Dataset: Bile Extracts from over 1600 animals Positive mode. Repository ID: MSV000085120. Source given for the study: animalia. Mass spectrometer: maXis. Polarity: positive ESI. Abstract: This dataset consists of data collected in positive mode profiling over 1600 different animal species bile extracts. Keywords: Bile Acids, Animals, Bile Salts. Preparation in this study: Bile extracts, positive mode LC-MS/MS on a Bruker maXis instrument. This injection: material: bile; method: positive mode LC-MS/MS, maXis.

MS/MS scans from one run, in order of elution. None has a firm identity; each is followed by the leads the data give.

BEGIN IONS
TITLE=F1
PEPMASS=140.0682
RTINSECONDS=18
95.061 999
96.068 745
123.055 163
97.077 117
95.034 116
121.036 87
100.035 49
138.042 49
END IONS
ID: Fragments with one fitting formula: 95.061 C5H7N2+. No formula scored well. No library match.

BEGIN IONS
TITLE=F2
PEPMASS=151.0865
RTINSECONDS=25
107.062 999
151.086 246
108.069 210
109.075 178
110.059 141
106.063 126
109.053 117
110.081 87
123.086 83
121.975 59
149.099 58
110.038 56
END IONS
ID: Ion C8H11N2O+, likely [M+H]+ of C8H10N2O; structure open.

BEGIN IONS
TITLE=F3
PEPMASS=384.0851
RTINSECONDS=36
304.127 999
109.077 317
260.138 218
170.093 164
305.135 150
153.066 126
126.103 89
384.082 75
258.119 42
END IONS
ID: Losses from the precursor: SO3 to 304.127. Fragments with one fitting formula: 109.077 C6H9N2+. No formula scored well. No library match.

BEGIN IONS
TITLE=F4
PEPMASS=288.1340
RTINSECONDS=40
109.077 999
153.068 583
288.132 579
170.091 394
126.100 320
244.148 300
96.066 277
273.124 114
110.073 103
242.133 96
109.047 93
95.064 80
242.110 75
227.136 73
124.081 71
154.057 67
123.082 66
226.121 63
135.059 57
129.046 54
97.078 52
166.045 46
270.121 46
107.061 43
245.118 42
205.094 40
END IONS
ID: Fragments with one fitting formula: 123.082 C8H11O+, 109.077 C6H9N2+. No formula scored well. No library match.

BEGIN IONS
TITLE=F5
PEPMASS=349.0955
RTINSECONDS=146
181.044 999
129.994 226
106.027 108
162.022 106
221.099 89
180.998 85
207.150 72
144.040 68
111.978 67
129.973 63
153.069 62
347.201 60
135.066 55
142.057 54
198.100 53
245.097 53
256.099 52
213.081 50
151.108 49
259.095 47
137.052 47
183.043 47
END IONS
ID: Candidate ion formulas, none certain: C15H17N4O4S+, score 0.45. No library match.

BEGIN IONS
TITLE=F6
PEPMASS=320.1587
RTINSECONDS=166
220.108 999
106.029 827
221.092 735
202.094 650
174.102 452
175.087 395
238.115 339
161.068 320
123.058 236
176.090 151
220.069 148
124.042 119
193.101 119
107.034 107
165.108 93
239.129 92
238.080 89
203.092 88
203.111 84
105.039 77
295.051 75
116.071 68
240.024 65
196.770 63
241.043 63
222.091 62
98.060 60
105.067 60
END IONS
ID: Losses from the precursor: C6H10O4 to 174.102. Fragments with one fitting formula: 116.071 C5H10NO2+. Candidate ion formulas, none certain: C16H22N3O4+, score 0.35. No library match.

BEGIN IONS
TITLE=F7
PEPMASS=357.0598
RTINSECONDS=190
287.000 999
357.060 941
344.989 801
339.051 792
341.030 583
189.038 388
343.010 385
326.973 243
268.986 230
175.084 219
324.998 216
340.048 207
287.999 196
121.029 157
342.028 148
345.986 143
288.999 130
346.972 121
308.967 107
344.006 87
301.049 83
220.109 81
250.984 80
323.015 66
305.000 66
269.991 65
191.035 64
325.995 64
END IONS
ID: Losses from the precursor: H2O to 339.051, C5H8 to 288.999. No formula scored well. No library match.

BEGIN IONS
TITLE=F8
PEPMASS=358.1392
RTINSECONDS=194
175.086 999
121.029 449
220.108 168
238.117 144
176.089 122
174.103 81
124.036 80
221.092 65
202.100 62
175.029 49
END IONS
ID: Tentative composition C18H20N3O5+. Another ion of the same compound would help confirm this.
Peaks: m/z 121.029 C7H5O2+ | m/z 175.086 C10H11N2O+ (C8H9NO4 lost) | m/z 220.108 C11H14N3O2+ (C7H6O3 lost) | m/z 221.092 C11H13N2O3+ (C7H7NO2 lost) | m/z 238.117 C11H16N3O3+ (C7H4O2 lost)

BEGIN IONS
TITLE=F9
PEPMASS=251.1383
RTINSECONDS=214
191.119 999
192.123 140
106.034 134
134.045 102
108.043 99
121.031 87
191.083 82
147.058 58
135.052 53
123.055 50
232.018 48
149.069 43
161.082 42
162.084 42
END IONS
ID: Ion C13H19N2O3+, likely [M+H]+ of C13H18N2O3; structure open.
Structure candidates for C13H18N2O3 [M+H]+, most likely first: methyl (2R)-4-methyl-2-(pyridine-2-carbonylamino)pentanoate, COC(=O)C(CC(C)C)NC(=O)c1ccccn1 (0.29) | methyl 4-methyl-2-(pyridine-3-carbonylamino)pentanoate, COC(=O)C(CC(C)C)NC(=O)c1cccnc1 (0.05) | methyl (2S)-2-(pyridine-3-carbonylamino)hexanoate, CCCCC(NC(=O)c1cccnc1)C(=O)OC (0.03) | other (0.63)
Peaks: m/z 108.043 C6H6NO+ (C7H13NO2 lost) | m/z 123.055 C6H7N2O+ (C7H12O2 lost) | m/z 191.083 C10H11N2O2+ (C3H8O lost) | m/z 191.119 C11H15N2O+ (C2H4O2 lost)

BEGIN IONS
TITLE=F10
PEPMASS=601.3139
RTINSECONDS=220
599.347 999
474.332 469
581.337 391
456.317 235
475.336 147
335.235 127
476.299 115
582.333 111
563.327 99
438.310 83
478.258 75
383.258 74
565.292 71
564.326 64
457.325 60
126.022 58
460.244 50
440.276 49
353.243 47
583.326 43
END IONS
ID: Tentative composition C29H49N2O9S+. A better scan would help confirm this.

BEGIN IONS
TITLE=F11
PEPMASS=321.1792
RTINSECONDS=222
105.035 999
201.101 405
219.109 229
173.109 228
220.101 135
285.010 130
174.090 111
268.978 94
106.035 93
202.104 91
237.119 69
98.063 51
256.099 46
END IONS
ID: Ion C17H25N2O4+, likely [M+H]+ of C17H24N2O4; structure open. A better scan would help confirm this.
Peaks: m/z 105.035 C7H5O+ | m/z 173.109 C11H13N2+ (C6H12O4 lost) | m/z 174.090 C11H12NO+ (C6H13NO3 lost) | m/z 201.101 C12H13N2O+ (C5H12O3 lost)

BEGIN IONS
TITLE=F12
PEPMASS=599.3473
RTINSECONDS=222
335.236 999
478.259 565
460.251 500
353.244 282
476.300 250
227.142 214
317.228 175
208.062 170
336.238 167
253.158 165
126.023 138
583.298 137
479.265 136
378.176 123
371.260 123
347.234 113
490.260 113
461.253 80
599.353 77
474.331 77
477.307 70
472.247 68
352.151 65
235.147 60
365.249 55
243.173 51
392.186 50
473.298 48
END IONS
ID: Candidate ion formulas, none certain: C37H47N2O5+, score 0.21. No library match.

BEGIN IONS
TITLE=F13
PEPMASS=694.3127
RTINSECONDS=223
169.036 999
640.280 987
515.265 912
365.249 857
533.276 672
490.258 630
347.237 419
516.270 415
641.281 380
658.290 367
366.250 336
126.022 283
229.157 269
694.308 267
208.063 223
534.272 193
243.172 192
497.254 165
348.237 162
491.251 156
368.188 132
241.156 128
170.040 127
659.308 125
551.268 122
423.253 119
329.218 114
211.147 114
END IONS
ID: Losses from the precursor: 2 H2O to 658.290, 3 H2O to 640.280. Candidate ion formulas, none certain: C38H49NO9P+, score 0.22. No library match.

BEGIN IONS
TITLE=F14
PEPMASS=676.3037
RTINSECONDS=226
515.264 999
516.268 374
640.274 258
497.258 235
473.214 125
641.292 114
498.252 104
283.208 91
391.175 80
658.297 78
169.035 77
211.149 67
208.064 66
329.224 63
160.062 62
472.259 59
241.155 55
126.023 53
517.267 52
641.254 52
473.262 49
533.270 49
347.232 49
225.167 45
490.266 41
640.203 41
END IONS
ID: No formula scored well. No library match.

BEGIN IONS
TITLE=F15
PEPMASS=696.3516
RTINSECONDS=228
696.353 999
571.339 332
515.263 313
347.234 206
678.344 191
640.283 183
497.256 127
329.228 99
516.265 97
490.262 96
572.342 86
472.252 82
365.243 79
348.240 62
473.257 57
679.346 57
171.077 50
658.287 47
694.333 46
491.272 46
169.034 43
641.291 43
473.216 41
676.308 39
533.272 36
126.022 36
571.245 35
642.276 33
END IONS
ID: Losses from the precursor: H2O to 678.344. Candidate ion formulas, none certain: C35H55NO11P+, score 0.22. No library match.

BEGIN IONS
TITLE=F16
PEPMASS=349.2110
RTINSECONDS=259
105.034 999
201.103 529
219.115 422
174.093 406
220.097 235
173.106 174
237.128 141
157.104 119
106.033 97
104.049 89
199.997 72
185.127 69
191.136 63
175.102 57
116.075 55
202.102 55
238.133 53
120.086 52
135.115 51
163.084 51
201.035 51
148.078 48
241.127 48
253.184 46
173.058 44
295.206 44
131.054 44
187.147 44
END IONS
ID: Tentative composition C19H29N2O4+.
Peaks: m/z 104.049 C7H6N+ | m/z 105.034 C7H5O+ | m/z 135.115 C10H15+ | m/z 173.058 C11H9O2+ (C8H20N2O2 lost) | m/z 173.106 C11H13N2+ (C8H16O4 lost) | m/z 174.093 C11H12NO+ (C8H17NO3 lost) | m/z 185.127 C9H17N2O2+ (C10H12O2 lost) | m/z 187.147 C14H19+ (C5H10N2O4 lost) | m/z 201.103 C12H13N2O+ (C7H16O3 lost) | m/z 219.115 C17H15+ (C2H14N2O4 lost) | m/z 220.097 C12H14NO3+ (C7H15NO lost) | m/z 237.128 C17H17O+ (C2H12N2O3 lost)

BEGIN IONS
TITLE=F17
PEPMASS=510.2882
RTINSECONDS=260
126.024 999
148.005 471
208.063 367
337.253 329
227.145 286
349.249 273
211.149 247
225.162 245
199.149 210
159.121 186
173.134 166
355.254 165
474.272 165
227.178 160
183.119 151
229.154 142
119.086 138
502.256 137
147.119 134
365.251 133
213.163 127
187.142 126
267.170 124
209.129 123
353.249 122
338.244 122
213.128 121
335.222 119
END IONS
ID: Tentative composition C27H44NO6S+.
Peaks: m/z 119.086 C9H11+ | m/z 147.119 C8H19S+ | m/z 148.005 C4H6NO3S+ | m/z 159.121 C9H19S+ | m/z 173.134 C10H21S+ | m/z 183.119 C11H19S+ | m/z 208.063 C7H14NO4S+ | m/z 211.149 C16H19+ | m/z 213.128 C15H17O+ | m/z 213.163 C16H21+ | m/z 225.162 C17H21+ | m/z 227.178 C17H23+ | m/z 349.249 C25H33O+ (C2H11NO5S lost) | m/z 365.251 C22H37O2S+ (C5H7NO4 lost)

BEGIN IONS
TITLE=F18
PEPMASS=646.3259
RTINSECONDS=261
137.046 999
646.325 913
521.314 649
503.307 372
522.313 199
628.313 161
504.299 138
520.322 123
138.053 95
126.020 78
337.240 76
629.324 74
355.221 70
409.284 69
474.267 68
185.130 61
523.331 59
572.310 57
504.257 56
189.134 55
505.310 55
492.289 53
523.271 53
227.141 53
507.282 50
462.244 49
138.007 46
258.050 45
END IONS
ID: Losses from the precursor: H2O to 628.313. Candidate ion formulas, none certain: C40H44N3O5+, score 0.16. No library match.

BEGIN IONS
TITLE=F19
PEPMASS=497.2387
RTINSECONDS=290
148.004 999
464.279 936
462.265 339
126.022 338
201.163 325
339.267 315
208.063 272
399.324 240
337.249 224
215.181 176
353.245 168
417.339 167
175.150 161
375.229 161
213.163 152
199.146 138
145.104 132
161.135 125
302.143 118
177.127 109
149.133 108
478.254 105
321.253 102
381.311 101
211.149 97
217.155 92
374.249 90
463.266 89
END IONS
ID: Fragments with one fitting formula: 149.133 C11H17+. No formula scored well. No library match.
